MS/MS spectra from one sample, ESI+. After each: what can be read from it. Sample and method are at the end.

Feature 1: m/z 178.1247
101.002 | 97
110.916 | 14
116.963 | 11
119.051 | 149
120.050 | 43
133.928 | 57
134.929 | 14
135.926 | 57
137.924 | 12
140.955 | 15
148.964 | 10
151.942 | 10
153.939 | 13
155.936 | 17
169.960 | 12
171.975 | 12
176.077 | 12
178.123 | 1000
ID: Tentative composition C11H16NO+. This scan alone may not settle the call. Observed at 930 s.

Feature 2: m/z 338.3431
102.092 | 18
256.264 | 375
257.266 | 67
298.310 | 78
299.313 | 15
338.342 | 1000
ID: [M+H]+ of C22H43NO; probably N-cyclohexylhexadecanamide, CCCCCCCCCCCCCCCC(=O)NC1CCCCC1 or a near isomer. Class: Fatty Acyls. Observed at 931 s.
Peak formulas, by exact mass: 102.092 C5H12NO+; 256.264 C16H34NO+ (loss of C6H10); 298.310 C19H40NO+ (loss of C3H4); 338.342 precursor
Possible structures for C22H43NO [M+H]+ (probability): N-cyclohexylhexadecanamide, CCCCCCCCCCCCCCCC(=O)NC1CCCCC1 0.73; other 0.27

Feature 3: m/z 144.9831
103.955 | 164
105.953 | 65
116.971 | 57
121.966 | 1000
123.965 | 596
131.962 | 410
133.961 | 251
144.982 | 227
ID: Likely inorganic or metal-containing ion. Observed at 934 s.

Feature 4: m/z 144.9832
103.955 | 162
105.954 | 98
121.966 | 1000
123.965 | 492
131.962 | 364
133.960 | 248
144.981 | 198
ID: Likely inorganic or metal-containing ion. Observed at 935 s.

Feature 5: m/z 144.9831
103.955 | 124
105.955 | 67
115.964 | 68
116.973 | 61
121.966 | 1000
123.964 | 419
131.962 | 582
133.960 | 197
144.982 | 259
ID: Likely inorganic or metal-containing ion. Observed at 936 s.

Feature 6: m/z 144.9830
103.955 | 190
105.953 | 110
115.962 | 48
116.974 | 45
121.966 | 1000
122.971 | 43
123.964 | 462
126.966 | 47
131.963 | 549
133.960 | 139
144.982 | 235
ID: Likely inorganic or metal-containing ion. Observed at 936 s.

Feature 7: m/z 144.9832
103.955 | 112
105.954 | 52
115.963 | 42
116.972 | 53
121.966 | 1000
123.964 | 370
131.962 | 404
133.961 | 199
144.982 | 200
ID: Likely inorganic or metal-containing ion. Observed at 937 s.

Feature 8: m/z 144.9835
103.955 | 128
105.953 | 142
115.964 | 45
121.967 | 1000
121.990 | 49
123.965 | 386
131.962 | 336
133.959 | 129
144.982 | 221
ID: Likely inorganic or metal-containing ion. Observed at 938 s.

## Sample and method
Instrument: Maxis II HD Bruker q-TOF
Material: NIH natural products library plate 15
Method: filtering window 7 Da
Title: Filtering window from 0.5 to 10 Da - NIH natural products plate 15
Keywords: Spectral libraries, Filtering windows, NIH
